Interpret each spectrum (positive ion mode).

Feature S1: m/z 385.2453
(88.076,389),
(89.060,941) = C4H9O2+,
(103.076,999) = C5H11O2+,
(123.092,436),
(133.086,453),
(147.102,257) = C7H15O3+,
(149.071,223),
(173.081,119) = C8H13O4+,
(177.115,95),
(297.134,147)
Best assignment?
Tentatively COCCOCCOCCOCCOCCOCCOCCOCCO or a related isomer (C17H36O9, [M+H]+). Estimated probability 0.51. Observed at 2.6 min.
Chance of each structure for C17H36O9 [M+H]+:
  COCCOCCOCCOCCOCCOCCOCCOCCO: 0.35
  something else: 0.65

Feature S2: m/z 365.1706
(111.044,180) = C6H7O2+,
(149.071,286) = C8H9N2O+,
(155.070,999),
(175.050,347) = C9H7N2O2+,
(193.097,368) = C10H13N2O2+,
(213.102,757) = C13H13N2O+,
(215.118,267) = C13H15N2O+,
(259.107,959) = C14H15N2O3+,
(260.111,175),
(365.170,581) = C18H25N2O6+ precursor
Which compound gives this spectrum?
C18H25N2O6+; most likely C18H24N2O6 as [M+H]+. No structure assigned. Estimated probability 0.89. Observed at 2.6 min.

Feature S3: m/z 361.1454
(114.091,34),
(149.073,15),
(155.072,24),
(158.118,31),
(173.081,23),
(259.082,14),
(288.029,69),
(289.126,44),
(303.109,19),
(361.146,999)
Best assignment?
Ion formula probably C14H26NaO9+. This scan alone may not settle the call. Observed at 2.6 min.

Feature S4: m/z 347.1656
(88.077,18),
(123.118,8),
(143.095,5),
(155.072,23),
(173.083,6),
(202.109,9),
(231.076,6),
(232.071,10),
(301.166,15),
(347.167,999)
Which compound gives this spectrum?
Ion formula probably C14H28NaO8+. Another ion of the same compound would help confirm this. Observed at 2.6 min.

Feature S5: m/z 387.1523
(89.060,18) = C4H9O2+,
(103.076,215) = C5H11O2+,
(109.032,18),
(135.047,55),
(147.047,35),
(147.101,104) = C7H15O3+,
(155.070,50),
(173.081,16) = C8H13O4+,
(179.073,14),
(387.152,999) = C18H24N2NaO6+ precursor
Which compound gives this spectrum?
Ion formula probably C18H24N2NaO6+. Another ion of the same compound would help confirm this. Estimated probability 0.84. Observed at 2.6 min.

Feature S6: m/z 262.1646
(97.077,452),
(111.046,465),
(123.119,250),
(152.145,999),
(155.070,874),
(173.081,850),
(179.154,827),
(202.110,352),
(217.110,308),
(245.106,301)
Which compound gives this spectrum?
C12H24NO5+; most likely C12H20O5 as [M+NH4]+. No structure assigned. Much of the strong signal is not assigned to this ion. Observed at 2.6 min.

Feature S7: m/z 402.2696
(89.060,753) = C4H9O2+,
(103.076,999) = C5H11O2+,
(104.079,68),
(123.092,188),
(133.086,549),
(147.101,365) = C7H15O3+,
(149.071,218),
(177.112,156) = C8H17O4+,
(193.097,96),
(385.242,196) = C17H37O9+ (loss of NH3)
What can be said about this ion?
Likely COCCOCCOCCOCCOCCOCCOCCOCCO (C17H36O9, [M+NH4]+). Class: Organooxygen compounds. Estimated probability 0.76. Observed at 2.6 min.
Chance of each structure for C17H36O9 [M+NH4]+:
  COCCOCCOCCOCCOCCOCCOCCOCCO: 0.76
  something else: 0.24

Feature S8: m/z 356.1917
(89.060,755) = C4H9O2+,
(103.076,999) = C5H11O2+,
(117.055,470) = C5H9O3+,
(123.092,824),
(133.086,612),
(147.101,307) = C7H15O3+,
(149.071,605),
(166.097,186),
(167.118,516),
(192.077,257)
What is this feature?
C14H30NO9+; most likely C14H26O9 as [M+NH4]+. No structure assigned. Estimated probability 0.70. Observed at 2.6 min.

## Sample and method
Sample origin: Homo sapiens
Mass spectrometer: Q Exactive
Preparation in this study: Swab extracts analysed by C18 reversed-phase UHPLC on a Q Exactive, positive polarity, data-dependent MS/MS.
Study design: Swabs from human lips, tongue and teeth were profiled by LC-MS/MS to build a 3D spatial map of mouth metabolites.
Material: mouth swab
Method: C18 RP-UHPLC, Q Exactive, positive mode
Title: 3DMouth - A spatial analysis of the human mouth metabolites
